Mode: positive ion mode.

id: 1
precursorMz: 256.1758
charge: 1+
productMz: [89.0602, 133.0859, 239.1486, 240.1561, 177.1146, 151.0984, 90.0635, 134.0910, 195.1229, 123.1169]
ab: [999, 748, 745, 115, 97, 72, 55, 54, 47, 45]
Tentative composition C10H26NO6+. This scan alone may not settle the call. Observed at 0.9 min.
Ranked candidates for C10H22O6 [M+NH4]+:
- 14% pentaethylene glycol, OCCOCCOCCOCCOCCO
- 86% other
Peak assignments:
- 89.0602: C4H9O2+
- 123.1169: C9H15+
- 133.0859: C6H13O3+
- 195.1229: C8H19O5+ loss of C2H7NO
- 239.1486: C10H23O6+ loss of NH3

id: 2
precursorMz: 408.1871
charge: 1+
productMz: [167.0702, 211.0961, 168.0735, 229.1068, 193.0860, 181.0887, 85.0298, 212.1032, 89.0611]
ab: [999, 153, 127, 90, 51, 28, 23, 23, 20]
[M+NH4]+ of C17H26O10; a weak lead is COc1cc(CC(O)CO)cc(OC)c1OC1OC(CO)C(O)C(O)C1O or something close to it. Observed at 0.9 min.
Ranked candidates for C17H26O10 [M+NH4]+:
- 53% COc1cc(CC(O)CO)cc(OC)c1OC1OC(CO)C(O)C(O)C1O
- 10% Todatriol glucoside, COc1cc(CC(O)COC2OC(CO)C(O)C(O)C2O)cc(O)c1OC
- 6% COc1cc(CC(O)COC2OC(CO)C(O)C(O)C2O)cc(OC)c1O
- 31% other
Peak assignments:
- 167.0702: C9H11O3+
- 193.0860: C11H13O3+
- 211.0961: C11H15O4+
- 229.1068: C11H17O5+

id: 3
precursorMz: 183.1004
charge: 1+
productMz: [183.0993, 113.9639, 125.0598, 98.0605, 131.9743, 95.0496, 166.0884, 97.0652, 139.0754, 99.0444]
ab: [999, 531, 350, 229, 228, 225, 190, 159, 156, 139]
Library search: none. No formula scored well. By mass alone: 125.0598 C7H9O2+, 99.0444 C5H7O2+, 97.0652 C6H9O+, 95.0496 C6H7O+. Observed at 0.9 min.

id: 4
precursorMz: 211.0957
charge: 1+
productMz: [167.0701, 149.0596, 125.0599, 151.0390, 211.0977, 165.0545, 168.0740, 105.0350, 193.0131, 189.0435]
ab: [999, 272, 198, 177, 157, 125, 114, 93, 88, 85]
Tentative composition C11H15O4+. This scan alone may not settle the call. Observed at 0.9 min.
Peak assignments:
- 125.0599: C7H9O2+ loss of C4H6O2
- 149.0596: C9H9O2+ loss of C2H6O2
- 151.0390: C8H7O3+ loss of C3H8O
- 165.0545: C9H9O3+ loss of C2H6O
- 167.0701: C9H11O3+ loss of C2H4O
- 211.0977: C11H15O4+ (precursor)

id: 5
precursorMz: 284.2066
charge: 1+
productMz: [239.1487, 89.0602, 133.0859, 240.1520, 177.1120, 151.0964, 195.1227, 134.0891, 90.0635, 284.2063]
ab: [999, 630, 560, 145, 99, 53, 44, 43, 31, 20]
[M+NH4]+ of C12H26O6; best candidate, uncertain: 3,6,9,12,15-Pentaoxaheptadecan-1-ol, CCOCCOCCOCCOCCOCCO. Likely class: Organooxygen compounds. Observed at 0.9 min.
Ranked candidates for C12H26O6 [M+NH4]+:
- 55% 3,6,9,12,15-Pentaoxaheptadecan-1-ol, CCOCCOCCOCCOCCOCCO
- 45% other
Peak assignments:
- 89.0602: C4H9O2+
- 133.0859: C6H13O3+
- 151.0964: C6H15O4+
- 195.1227: C8H19O5+ loss of C4H11NO
- 239.1487: C10H23O6+ loss of C2H7N
- 284.2063: C12H30NO6+ (precursor)

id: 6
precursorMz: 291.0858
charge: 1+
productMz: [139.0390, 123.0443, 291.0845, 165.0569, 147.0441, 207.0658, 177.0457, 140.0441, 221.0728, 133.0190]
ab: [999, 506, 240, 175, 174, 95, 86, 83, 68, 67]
[M+H]+ of C15H14O6; best candidate, uncertain: epicatechin, Oc1cc(O)c2c(c1)OC(c1ccc(O)c(O)c1)C(O)C2. This scan alone may not settle the call. Observed at 0.9 min.
Ranked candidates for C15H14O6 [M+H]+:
- 57% epicatechin, Oc1cc(O)c2c(c1)OC(c1ccc(O)c(O)c1)C(O)C2
- 3% Oc1cc(O)c(CC2OC2c2ccc(O)c(O)c2)c(O)c1
- 3% 2-(2,3-dihydroxyphenyl)-3,4-dihydro-2H-chromene-3,5,7-triol, Oc1cc(O)c2c(c1)OC(c1cccc(O)c1O)C(O)C2
- 37% other
Peak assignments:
- 123.0443: C7H7O2+
- 139.0390: C7H7O3+
- 147.0441: C9H7O2+
- 207.0658: C11H11O4+ loss of C4H4O2
- 291.0845: C15H15O6+ (precursor)

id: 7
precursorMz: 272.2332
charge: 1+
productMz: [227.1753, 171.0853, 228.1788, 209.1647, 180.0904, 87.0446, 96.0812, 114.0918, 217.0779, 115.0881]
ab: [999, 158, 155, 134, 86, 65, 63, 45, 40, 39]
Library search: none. Candidate ion formulas, none certain: C14H30N3O2+ (53% of fragment height). Losses from the precursor: C2H7N to 227.1753. By mass alone: 96.0812 C6H10N+, 87.0446 C4H7O2+. Observed at 1.0 min.

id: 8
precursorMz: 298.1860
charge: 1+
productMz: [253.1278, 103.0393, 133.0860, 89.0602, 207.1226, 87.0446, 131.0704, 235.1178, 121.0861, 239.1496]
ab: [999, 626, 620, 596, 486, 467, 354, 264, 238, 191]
Tentative composition C12H28NO7+. Observed at 1.0 min.
Peak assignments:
- 87.0446: C4H7O2+
- 89.0602: C4H9O2+
- 103.0393: C4H7O3+
- 121.0861: C5H13O3+
- 131.0704: C6H11O3+
- 133.0860: C6H13O3+
- 207.1226: C9H19O5+ loss of C3H9NO2
- 235.1178: C10H19O6+ loss of C2H9NO
- 239.1496: C10H23O6+ loss of C2H5NO
- 253.1278: C10H21O7+ loss of C2H7N

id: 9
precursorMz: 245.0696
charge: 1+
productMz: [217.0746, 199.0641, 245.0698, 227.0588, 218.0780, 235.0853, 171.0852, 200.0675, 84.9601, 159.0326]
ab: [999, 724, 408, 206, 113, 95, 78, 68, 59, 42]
Likely metal adduct ion. Observed at 1.0 min.

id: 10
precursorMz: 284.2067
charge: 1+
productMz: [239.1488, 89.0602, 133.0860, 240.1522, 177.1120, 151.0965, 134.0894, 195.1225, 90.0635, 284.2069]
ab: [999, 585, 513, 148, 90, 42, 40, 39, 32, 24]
[M+NH4]+ of C12H26O6; best candidate, uncertain: 3,6,9,12,15-Pentaoxaheptadecan-1-ol, CCOCCOCCOCCOCCOCCO. Observed at 1.0 min.
Ranked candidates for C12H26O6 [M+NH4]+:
- 55% 3,6,9,12,15-Pentaoxaheptadecan-1-ol, CCOCCOCCOCCOCCOCCO
- 45% other
Peak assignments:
- 89.0602: C4H9O2+
- 133.0860: C6H13O3+
- 151.0965: C6H15O4+
- 239.1488: C10H23O6+ loss of C2H7N
- 284.2069: C12H30NO6+ (precursor)

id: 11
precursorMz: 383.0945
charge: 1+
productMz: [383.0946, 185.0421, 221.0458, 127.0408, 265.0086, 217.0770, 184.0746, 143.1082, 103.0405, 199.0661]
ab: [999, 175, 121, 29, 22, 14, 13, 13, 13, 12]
[M+Na]+ of C15H20O10; probably Benzoic acid + 1O, 2MeO, O-Hex, COc1cc(C(=O)OC2OC(CO)C(O)C(O)C2O)cc(OC)c1O or a near isomer. Observed at 1.0 min.
Ranked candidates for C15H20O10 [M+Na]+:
- 13% Benzoic acid + 1O, 2MeO, O-Hex, COc1cc(C(=O)OC2OC(CO)C(O)C(O)C2O)cc(OC)c1O
- 4% Glucosyringic acid, COc1cc(C(=O)O)cc(OC)c1OC1OC(CO)C(O)C(O)C1O
- 83% other
Peak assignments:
- 185.0421: C6H10NaO5+
- 383.0946: C15H20NaO10+ (precursor)

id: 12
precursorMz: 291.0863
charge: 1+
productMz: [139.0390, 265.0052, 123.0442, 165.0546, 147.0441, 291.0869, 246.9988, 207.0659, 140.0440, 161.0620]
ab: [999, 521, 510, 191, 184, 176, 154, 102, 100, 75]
[M+H]+ of C15H14O6, probably epicatechin, Oc1cc(O)c2c(c1)OC(c1ccc(O)c(O)c1)C(O)C2. Observed at 1.0 min.
Ranked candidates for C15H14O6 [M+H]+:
- 86% epicatechin, Oc1cc(O)c2c(c1)OC(c1ccc(O)c(O)c1)C(O)C2
- 14% other
Peak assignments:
- 123.0442: C7H7O2+
- 139.0390: C7H7O3+
- 147.0441: C9H7O2+
- 165.0546: C9H9O3+
- 207.0659: C11H11O4+ loss of C4H4O2
- 291.0869: C15H15O6+ (precursor)

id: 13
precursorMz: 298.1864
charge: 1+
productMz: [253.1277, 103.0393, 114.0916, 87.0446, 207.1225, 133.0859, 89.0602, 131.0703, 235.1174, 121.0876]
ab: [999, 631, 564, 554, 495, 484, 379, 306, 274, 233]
The ion is C12H28NO7+. This scan alone may not settle the call. Observed at 1.1 min.
Peak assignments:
- 87.0446: C4H7O2+
- 89.0602: C4H9O2+
- 103.0393: C4H7O3+
- 131.0703: C6H11O3+
- 133.0859: C6H13O3+
- 207.1225: C9H19O5+ loss of C3H9NO2
- 235.1174: C10H19O6+ loss of C2H9NO
- 253.1277: C10H21O7+ loss of C2H7N

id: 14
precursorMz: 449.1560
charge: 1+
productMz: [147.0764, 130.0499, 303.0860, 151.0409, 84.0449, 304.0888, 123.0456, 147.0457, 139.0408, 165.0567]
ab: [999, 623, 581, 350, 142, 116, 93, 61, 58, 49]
C21H25N2O9+; most likely C21H24N2O9 as [M+H]+. No structure assigned. Observed at 1.1 min.
Ranked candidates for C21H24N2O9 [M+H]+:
- 15% NC(=O)CCC(NCc1c(O)cc(O)c2c1OC(c1ccc(O)c(O)c1)C(O)C2)C(=O)O (in silico)
- 85% other
Peak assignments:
- 84.0449: C4H6NO+
- 130.0499: C5H8NO3+
- 147.0764: C5H11N2O3+
- 303.0860: C16H15O6+

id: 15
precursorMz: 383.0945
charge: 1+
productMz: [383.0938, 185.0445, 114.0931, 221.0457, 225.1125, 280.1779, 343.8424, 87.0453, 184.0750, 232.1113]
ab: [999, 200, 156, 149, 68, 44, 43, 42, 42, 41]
C15H20NaO10+; most likely C15H20O10 as [M+Na]+. No structure assigned. Observed at 1.1 min.

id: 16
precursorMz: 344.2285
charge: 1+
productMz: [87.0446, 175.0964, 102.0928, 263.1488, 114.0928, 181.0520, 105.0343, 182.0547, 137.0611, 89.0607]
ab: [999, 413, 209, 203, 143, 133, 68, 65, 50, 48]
[M+NH4]+ of C14H30O8; best candidate, uncertain: heptaethylene glycol, OCCOCCOCCOCCOCCOCCOCCO. This scan alone may not settle the call. Observed at 1.1 min.
Ranked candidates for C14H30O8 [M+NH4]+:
- 67% heptaethylene glycol, OCCOCCOCCOCCOCCOCCOCCO
- 33% other
Peak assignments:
- 87.0446: C4H7O2+
- 89.0607: C4H9O2+
- 105.0343: C7H5O+
- 175.0964: C8H15O4+
- 263.1488: C12H23O6+ loss of C2H11NO2

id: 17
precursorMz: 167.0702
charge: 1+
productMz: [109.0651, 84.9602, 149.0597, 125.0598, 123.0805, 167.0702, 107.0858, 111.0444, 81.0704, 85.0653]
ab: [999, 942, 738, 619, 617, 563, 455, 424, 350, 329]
C9H11O3+; most likely C9H10O3 as [M+H]+. No structure assigned. Observed at 1.1 min.
Ranked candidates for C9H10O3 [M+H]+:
- 6% 3-phenyllactic acid, O=C(O)C(O)Cc1ccccc1
- 4% 3-[5-(hydroxymethyl)furan-2-yl]-2-methylprop-2-enal, CC(C=O)=Cc1ccc(CO)o1
- 90% other
Peak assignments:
- 81.0704: C6H9+ loss of C3H2O3
- 85.0653: C5H9O+ loss of C4H2O2
- 109.0651: C7H9O+ loss of C2H2O2
- 111.0444: C6H7O2+ loss of C3H4O
- 123.0805: C8H11O+ loss of CO2
- 125.0598: C7H9O2+ loss of C2H2O
- 149.0597: C9H9O2+ loss of H2O
- 167.0702: C9H11O3+ (precursor)

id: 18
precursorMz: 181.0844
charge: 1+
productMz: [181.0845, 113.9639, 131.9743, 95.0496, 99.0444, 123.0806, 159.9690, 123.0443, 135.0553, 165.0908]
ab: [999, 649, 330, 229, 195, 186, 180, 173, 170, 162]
Tentative composition C8H14NaO3+. The call may need more than this one scan. Observed at 1.1 min.

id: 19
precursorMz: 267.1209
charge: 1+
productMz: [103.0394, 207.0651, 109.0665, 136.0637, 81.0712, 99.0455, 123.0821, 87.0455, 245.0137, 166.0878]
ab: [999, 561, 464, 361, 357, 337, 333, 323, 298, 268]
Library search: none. No formula scored well. By mass alone: 103.0394 C4H7O3+. Observed at 1.1 min.

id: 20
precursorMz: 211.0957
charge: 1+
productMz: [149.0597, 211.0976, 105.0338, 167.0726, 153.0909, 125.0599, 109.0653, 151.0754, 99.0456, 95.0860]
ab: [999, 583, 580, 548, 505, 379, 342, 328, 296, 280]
C11H15O4+; most likely C11H14O4 as [M+H]+. No structure assigned. Observed at 1.1 min.
Ranked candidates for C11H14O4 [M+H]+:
- 41% 2-(2-Hydroxyethoxy)ethyl benzoate, O=C(OCCOCCO)c1ccccc1
- 59% other
Peak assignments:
- 95.0860: C7H11+
- 105.0338: C7H5O+
- 109.0653: C7H9O+
- 125.0599: C7H9O2+ loss of C4H6O2
- 149.0597: C9H9O2+ loss of C2H6O2
- 151.0754: C9H11O2+ loss of C2H4O2
- 153.0909: C9H13O2+ loss of C2H2O2
- 211.0976: C11H15O4+ (precursor)

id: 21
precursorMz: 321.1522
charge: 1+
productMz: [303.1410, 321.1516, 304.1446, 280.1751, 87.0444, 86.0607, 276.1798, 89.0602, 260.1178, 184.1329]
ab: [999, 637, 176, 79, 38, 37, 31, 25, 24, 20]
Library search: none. Candidate ion formulas, none certain: C18H25O3S+ (44% of fragment height). Losses from the precursor: H2O to 303.1410. Observed at 1.2 min.

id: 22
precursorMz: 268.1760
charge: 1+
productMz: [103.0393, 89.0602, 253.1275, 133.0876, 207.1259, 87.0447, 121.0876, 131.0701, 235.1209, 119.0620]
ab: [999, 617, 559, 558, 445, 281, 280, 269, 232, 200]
Tentative composition C11H26NO6+. This scan alone may not settle the call. Observed at 1.2 min.

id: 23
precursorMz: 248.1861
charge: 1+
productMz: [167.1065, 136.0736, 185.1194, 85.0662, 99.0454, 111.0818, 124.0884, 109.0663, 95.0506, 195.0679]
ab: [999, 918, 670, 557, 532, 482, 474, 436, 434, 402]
Tentative composition C12H26NO4+. Observed at 1.2 min.

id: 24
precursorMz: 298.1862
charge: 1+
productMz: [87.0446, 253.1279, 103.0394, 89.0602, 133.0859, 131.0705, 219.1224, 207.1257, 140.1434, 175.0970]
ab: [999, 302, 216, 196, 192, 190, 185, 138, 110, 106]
C12H28NO7+; most likely C12H24O7 as [M+NH4]+. No structure assigned. Observed at 1.2 min.
Peak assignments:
- 87.0446: C4H7O2+
- 89.0602: C4H9O2+
- 103.0394: C4H7O3+
- 131.0705: C6H11O3+
- 133.0859: C6H13O3+
- 207.1257: C12H17NO2+•
- 219.1224: C10H19O5+ loss of C2H9NO2
- 253.1279: C10H21O7+ loss of C2H7N

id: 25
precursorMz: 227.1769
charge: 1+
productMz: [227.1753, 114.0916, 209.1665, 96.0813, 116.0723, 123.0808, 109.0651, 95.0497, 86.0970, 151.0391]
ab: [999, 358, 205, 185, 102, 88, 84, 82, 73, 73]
The ion at 114.0916 would be the monomer if this is a proton-bound dimer. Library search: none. No formula scored well. Losses from the precursor: H2O to 209.1665. By mass alone: 123.0808 C8H11O+, 114.0916 C6H12NO+, 109.0651 C7H9O+, 96.0813 C6H10N+, 95.0497 C6H7O+, 86.0970 C5H12N+. Commonly read as 86.0970 (leucine or isoleucine immonium), though other structures fit. Observed at 1.2 min.

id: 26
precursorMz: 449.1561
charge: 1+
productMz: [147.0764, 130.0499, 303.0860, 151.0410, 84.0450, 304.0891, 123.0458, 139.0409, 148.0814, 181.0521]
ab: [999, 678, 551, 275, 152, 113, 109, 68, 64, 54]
C21H25N2O9+; most likely C21H24N2O9 as [M+H]+. No structure assigned. Observed at 1.2 min.
Ranked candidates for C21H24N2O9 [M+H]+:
- 15% NC(=O)CCC(NCc1c(O)cc(O)c2c1OC(c1ccc(O)c(O)c1)C(O)C2)C(=O)O (in silico)
- 85% other
Peak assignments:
- 84.0450: C4H6NO+
- 130.0499: C5H8NO3+
- 147.0764: C5H11N2O3+
- 303.0860: C16H15O6+

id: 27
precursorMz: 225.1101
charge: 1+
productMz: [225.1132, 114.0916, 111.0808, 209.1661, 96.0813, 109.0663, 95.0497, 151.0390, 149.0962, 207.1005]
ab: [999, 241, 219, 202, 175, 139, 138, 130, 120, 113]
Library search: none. No formula scored well. Losses from the precursor: H2O to 207.1005. By mass alone: 114.0916 C6H12NO+, 111.0808 C7H11O+, 96.0813 C6H10N+. Observed at 1.2 min.

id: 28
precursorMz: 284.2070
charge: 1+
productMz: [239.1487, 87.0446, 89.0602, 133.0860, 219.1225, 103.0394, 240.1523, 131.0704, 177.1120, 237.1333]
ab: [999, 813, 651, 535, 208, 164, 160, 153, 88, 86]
Tentative composition C12H30NO6+. Observed at 1.2 min.
Ranked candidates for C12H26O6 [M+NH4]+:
- 18% 3,6,9,12,15-Pentaoxaheptadecan-1-ol, CCOCCOCCOCCOCCOCCO
- 3% CCOC(COCCOCCOCCO)OCC (in silico)
- 79% other
Peak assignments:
- 87.0446: C4H7O2+
- 89.0602: C4H9O2+
- 103.0394: C4H7O3+
- 131.0704: C6H11O3+
- 133.0860: C6H13O3+
- 239.1487: C10H23O6+ loss of C2H7N

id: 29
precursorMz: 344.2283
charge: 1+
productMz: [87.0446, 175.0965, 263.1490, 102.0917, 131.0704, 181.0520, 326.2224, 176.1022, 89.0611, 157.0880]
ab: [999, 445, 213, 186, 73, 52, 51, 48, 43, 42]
[M+NH4]+ of C14H30O8, probably heptaethylene glycol, OCCOCCOCCOCCOCCOCCOCCO. This scan alone may not settle the call. Observed at 1.2 min.
Ranked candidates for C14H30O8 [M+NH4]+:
- 70% heptaethylene glycol, OCCOCCOCCOCCOCCOCCOCCO
- 30% other
Peak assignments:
- 87.0446: C4H7O2+
- 131.0704: C6H11O3+
- 175.0965: C8H15O4+
- 263.1490: C12H23O6+ loss of C2H11NO2

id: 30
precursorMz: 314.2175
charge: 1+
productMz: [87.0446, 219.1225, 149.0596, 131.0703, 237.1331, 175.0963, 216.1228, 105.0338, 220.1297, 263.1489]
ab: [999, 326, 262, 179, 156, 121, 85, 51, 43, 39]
Tentative composition C13H32NO7+. This ion alone may not settle the call. Observed at 1.2 min.
Peak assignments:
- 87.0446: C4H7O2+
- 105.0338: C7H5O+
- 131.0703: C6H11O3+
- 149.0596: C9H9O2+
- 216.1228: C10H18NO4+ loss of C3H14O3
- 219.1225: C10H19O5+ loss of C3H13NO2
- 237.1331: C10H21O6+ loss of C3H11NO

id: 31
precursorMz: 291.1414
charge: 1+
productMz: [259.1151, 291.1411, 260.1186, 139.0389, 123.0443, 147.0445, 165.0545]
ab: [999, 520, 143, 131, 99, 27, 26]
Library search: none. Candidate ion formulas, none certain: C11H24NaO7+ (69% of fragment height); C17H23O2S+ (57% of fragment height). If right, neutral C11H24O7, [M+Na]+. Under C11H24NaO7+: peaks explained: 259.1151 C10H20NaO6+, 139.0389 C7H7O3+, 123.0443 C7H7O2+. Losses from the precursor: CH4O to 259.1151. Observed at 1.2 min.

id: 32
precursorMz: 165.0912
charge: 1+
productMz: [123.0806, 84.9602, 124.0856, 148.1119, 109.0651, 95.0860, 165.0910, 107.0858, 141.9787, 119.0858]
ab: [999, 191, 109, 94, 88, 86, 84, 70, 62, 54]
C10H13O2+; most likely C10H12O2 as [M+H]+. No structure assigned. Observed at 1.2 min.
Peak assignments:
- 95.0860: C7H11+ loss of C3H2O2
- 107.0858: C8H11+ loss of C2H2O2
- 109.0651: C7H9O+ loss of C3H4O
- 119.0858: C9H11+ loss of CH2O2
- 123.0806: C8H11O+ loss of C2H2O
- 165.0910: C10H13O2+ (precursor)

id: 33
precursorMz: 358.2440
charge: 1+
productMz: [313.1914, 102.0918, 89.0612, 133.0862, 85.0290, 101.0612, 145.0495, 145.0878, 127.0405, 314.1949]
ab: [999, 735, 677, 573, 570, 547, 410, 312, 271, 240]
Tentative composition C15H36NO8+. This scan alone may not settle the call. Observed at 1.2 min.

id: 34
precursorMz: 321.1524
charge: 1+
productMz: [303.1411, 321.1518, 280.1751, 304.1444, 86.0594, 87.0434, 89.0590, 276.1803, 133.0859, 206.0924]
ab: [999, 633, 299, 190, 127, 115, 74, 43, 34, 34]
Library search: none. No formula scored well. By mass alone: 87.0434 C4H7O2+. Observed at 1.3 min.

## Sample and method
Listed for the study as a whole: Homo sapiens, environmental samples
Mass spectrometer: Orbitrap (Q-Exactive)
Study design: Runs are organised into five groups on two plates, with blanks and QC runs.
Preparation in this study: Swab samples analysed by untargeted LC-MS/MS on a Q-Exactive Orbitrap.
Material: swab
